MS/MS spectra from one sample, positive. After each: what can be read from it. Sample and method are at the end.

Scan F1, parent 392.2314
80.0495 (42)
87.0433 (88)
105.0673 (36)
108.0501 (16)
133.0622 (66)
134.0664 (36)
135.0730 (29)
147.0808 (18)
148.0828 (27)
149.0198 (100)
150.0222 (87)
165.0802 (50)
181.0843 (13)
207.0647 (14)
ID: Fragments with one fitting formula: 87.0433 C4H7O2+, 80.0495 C5H6N+. Eluted at 12.5 min.

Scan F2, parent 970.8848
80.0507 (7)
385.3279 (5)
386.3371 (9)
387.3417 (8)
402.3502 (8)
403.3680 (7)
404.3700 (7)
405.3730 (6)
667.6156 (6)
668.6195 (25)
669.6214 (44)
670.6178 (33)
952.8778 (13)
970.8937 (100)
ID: Neutral losses: H2O to 952.8778. Fragments with one fitting formula: 80.0507 C5H6N+. Eluted at 12.6 min.

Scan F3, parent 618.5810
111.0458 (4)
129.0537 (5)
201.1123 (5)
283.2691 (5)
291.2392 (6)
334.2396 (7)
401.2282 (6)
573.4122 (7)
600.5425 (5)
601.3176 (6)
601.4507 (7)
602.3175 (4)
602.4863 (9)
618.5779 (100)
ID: Unknown. Eluted at 12.6 min.

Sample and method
Source given for the study: unidentified soil organisms
Mass spectrometer: TripleTOF 5600
Method: positive mode, TripleTOF 5600
Material: soil
Dataset: Nitrogen deposition soil samples
